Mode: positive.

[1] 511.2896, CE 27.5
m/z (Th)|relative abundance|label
55.0550|55|C4H7+
67.0549|98|C5H7+
69.0342|47|C4H5O+
69.0706|55|C5H9+
79.0548|90|C6H7+
81.0340|74|C5H5O+
81.0704|100|C6H9+
85.0289|39|C4H5O2+
91.0546|88|C7H7+
93.0704|96|C7H9+
95.0859|50|C7H11+
105.0701|80|C8H9+
107.0856|49|C8H11+
119.0856|56|C9H11+
121.1013|40|C9H13+
133.1015|41|C10H13+
275.2002|59|C18H27O2+
349.2372|73|C21H33O4+
ID: Best ion formula, uncertain: C27H43O9+.

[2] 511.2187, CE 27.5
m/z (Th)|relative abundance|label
99.0444|6|C5H7O2+
124.0759|8|C7H10NO+
137.0597|22|C8H9O2+
138.0912|4|
163.0751|7|C10H11O2+
227.1639|4|
266.0923|6|C15H12N3O2+
267.0994|23|C15H13N3O2+•
282.1233|26|C16H16N3O2+
283.1066|3|
300.1345|12|C16H18N3O3+
311.1011|3|
326.1131|100|C17H16N3O4+
328.1285|5|C17H18N3O4+
342.1433|4|
346.1402|4|C17H20N3O5+
372.1184|60|C18H18N3O6+
511.2177|75|precursor
ID: Best ion formula, uncertain: C26H31N4O7+.

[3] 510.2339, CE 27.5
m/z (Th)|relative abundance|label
85.0289|26|C4H5O2+
107.0495|38|C7H7O+
121.0648|27|C8H9O+
133.0647|51|C9H9O+
137.0596|34|C8H9O2+
151.0752|16|C9H11O2+
177.0907|100|C11H13O2+
197.0956|23|C14H13O+
223.1111|16|C16H15O+
225.0903|20|C15H13O2+
249.1272|18|C18H17O+
257.1162|24|
267.1009|42|C17H15O3+
277.1214|18|C19H17O2+
280.1100|19|C18H16O3+•
295.1318|50|
301.1420|47|
313.1432|39|C19H21O4+
ID: C25H36NO10+; most likely C25H32O10 as [M+NH4]+. No structure assigned.

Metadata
Organism listed for the study: Cycas revoluta
Acquired on: Q Exactive
Project: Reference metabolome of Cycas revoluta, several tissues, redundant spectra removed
